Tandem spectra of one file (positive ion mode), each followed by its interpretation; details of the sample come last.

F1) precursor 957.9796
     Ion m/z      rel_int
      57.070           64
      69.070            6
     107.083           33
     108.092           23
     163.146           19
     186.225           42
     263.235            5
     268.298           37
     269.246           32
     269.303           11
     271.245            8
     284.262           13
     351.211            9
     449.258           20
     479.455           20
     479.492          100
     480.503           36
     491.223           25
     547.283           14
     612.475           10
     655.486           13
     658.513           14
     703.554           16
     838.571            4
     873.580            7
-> Best ion formula, uncertain: C62H125N4O2+. This ion alone may not settle the call. RT = 21.6 min

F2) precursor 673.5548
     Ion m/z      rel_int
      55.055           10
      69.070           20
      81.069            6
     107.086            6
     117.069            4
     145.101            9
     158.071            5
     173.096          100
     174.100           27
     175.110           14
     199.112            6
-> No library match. No confident formula. By mass alone: 107.086 C8H11+, 69.070 C5H9+. RT = 21.5 min

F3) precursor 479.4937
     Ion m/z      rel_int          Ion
      55.054          100      C4H7+
      56.057            9
      57.070           69      C4H9+
      67.055           10      C5H7+
      69.070           71      C5H9+
      70.073           11
      71.086           54     C5H11+
      83.085           68     C6H11+
      84.089            5
      85.101           21     C6H13+
      97.101           12     C7H13+
      98.104            5
     111.117            7     C8H15+
     186.219           10
     187.224           13
     229.230            5
     230.226            6
     268.301           29
     269.304            6
-> Ion C31H63N2O+, likely [M+H]+ of C31H62N2O; structure open. Confidence 0.88. RT = 21.5 min.
Ranked candidates for C31H62N2O [M+H]+: CCCCCCCCC=CCCCCCCCCNC(=O)NCCCCCCCCCCCC (in silico) 21%; other 79%

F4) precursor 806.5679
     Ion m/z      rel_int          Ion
      81.071            1      C6H9+
      86.096            6    C5H12N+
     146.981           10 C2H5NaO4P+
     467.247            1
     601.517            2 C37H70NaO4+
     623.499            8
     624.503            4
     747.494           18 C41H73NaO8P+ (loss of C3H9N)
     748.496            8
     749.498            2
     750.502            1
     806.567          100 C44H82NNaO8P+ precursor
-> Best ion formula, uncertain: C44H82NNaO8P+. Confidence 0.74. RT = 21.5 min

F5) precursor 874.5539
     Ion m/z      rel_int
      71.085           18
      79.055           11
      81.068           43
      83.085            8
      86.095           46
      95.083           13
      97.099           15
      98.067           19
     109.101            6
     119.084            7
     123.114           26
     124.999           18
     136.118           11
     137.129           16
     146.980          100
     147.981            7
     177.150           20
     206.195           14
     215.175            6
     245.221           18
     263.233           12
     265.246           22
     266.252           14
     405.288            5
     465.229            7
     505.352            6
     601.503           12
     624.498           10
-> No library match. No confident formula. By mass alone: 109.101 C8H13+, 71.085 C5H11+. RT = 21.4 min

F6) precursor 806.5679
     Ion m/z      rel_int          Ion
      81.069            4      C6H9+
      86.097           33    C5H12N+
      95.085            6     C7H11+
     146.982          100 C2H5NaO4P+
     601.519           17  C39H69O4+
     602.520           10
     623.500           42
     624.503           22
     625.506            6
     747.492           12
     748.496            6
     806.567            4 C44H82NNaO8P+ precursor
-> Best ion formula, uncertain: C44H82NNaO8P+. Confidence 0.88. RT = 21.4 min

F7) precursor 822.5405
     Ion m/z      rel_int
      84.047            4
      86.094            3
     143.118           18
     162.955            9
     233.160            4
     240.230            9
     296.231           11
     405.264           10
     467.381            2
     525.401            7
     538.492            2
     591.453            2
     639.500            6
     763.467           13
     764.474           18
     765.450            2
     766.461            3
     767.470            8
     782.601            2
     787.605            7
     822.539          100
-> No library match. No confident formula. Mass differences fit C3H9N to 763.467. By mass alone: 143.118 C7H15N2O+. RT = 21.5 min

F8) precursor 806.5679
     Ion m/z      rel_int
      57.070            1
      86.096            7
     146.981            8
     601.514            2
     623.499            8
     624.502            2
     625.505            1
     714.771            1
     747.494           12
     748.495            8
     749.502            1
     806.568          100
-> Best ion formula, uncertain: C44H82NNaO8P+. RT = 21.3 min

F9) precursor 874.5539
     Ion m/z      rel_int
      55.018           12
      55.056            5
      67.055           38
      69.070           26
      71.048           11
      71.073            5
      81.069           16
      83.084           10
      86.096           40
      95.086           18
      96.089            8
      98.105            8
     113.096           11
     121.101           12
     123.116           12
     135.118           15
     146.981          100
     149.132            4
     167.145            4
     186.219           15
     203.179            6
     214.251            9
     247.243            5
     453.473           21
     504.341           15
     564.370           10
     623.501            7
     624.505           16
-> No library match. No confident formula. By mass alone: 113.096 C7H13O+, 95.086 C7H11+, 86.096 C5H12N+, 69.070 C5H9+, 67.055 C5H7+, 55.018 C3H3O+. RT = 21.4 min

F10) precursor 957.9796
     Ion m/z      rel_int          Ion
     277.212            8
     479.493          100 C31H63N2O+
     480.497           32
     481.505           11
     491.371           10
     589.436            6
     602.516           15
     675.459            7
     789.608            4
     806.566            6
     822.533            5
     823.542            7
-> Ion C62H125N4O2+, likely [2M+H]+ of C31H62N2O; structure open. This ion alone may not settle the call. Confidence 0.76. RT = 21.6 min

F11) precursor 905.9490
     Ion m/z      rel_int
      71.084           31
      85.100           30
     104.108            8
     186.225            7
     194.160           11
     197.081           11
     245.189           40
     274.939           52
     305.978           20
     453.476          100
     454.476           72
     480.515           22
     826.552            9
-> Best ion formula, uncertain: C58H121N4O2+. This scan alone may not settle the call. RT = 21.5 min

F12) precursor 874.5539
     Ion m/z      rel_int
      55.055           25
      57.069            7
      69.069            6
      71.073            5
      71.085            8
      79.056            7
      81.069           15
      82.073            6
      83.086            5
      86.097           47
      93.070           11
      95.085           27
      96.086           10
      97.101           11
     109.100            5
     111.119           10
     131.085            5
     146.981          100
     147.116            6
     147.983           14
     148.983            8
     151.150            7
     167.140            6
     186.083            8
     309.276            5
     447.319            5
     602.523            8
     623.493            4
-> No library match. No confident formula. By mass alone: 97.101 C7H13+, 93.070 C7H9+, 83.086 C6H11+. RT = 21.6 min

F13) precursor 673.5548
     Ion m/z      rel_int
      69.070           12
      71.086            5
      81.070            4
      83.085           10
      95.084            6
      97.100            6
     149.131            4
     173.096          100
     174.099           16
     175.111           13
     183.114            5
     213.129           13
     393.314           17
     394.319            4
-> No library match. No confident formula. By mass alone: 83.085 C6H11+, 69.070 C5H9+. RT = 21.5 min

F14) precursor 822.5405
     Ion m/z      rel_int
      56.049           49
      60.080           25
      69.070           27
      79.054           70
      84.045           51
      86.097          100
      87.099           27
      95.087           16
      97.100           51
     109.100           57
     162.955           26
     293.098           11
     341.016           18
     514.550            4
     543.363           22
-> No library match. No confident formula. By mass alone: 86.097 C5H12N+, 79.054 C6H7+, 69.070 C5H9+, 60.080 C3H10N+. RT = 21.5 min

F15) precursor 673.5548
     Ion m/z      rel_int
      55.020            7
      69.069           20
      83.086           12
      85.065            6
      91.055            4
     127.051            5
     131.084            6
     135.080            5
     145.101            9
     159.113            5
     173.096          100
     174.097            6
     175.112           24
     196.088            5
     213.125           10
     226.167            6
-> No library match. No confident formula. By mass alone: 85.065 C5H9O+, 83.086 C6H11+. RT = 21.5 min

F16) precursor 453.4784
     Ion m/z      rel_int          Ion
      57.070          100      C4H9+
      58.072            7
      69.070            9      C5H9+
      71.086           28     C5H11+
      83.084           15
      85.100           28
      95.084            7
      97.100           14
     121.100           11     C9H13+
     214.250           11
-> Tentatively 1-dodecyl-3-hexadecylurea, CCCCCCCCCCCCCCCCNC(=O)NCCCCCCCCCCCC or a related isomer (C29H60N2O, [M+H]+). This scan alone may not settle the call. Confidence 0.69. RT = 21.5 min.
Ranked candidates for C29H60N2O [M+H]+: 1-dodecyl-3-hexadecylurea, CCCCCCCCCCCCCCCCNC(=O)NCCCCCCCCCCCC 69%; other 31%

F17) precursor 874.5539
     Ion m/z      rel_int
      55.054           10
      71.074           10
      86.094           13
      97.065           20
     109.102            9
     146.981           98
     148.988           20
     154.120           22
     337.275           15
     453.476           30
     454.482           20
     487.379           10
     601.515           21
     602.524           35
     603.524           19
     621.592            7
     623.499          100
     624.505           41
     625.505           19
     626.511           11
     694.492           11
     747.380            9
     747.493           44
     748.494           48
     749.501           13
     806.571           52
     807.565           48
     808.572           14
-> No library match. No confident formula. Mass differences fit C6H12O6 to 694.492. By mass alone: 97.065 C6H9O+. RT = 21.4 min

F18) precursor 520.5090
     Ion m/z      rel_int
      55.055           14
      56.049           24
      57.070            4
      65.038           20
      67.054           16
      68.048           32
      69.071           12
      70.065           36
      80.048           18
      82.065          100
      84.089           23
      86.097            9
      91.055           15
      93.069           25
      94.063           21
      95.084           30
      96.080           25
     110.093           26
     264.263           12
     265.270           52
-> Best ion formula, uncertain: C34H66NO2+. RT = 21.3 min

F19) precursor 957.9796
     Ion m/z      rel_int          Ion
      69.070           14      C5H9+
      83.082            4
      99.078            5
     277.214           11 C16H27N3O+•
     293.210            4
     363.213           14
     479.495          100 C31H63N2O+
     480.495           17
     802.642            9
     879.742            4
     942.691           10
-> Ion C62H125N4O2+, likely [2M+H]+ of C31H62N2O; structure open. This ion alone may not settle the call. Confidence 0.76. RT = 21.6 min

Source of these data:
Source: Tolypocladium inflatum
Mass spectrometer: 6545 Q-TOF LC/MS
Preparation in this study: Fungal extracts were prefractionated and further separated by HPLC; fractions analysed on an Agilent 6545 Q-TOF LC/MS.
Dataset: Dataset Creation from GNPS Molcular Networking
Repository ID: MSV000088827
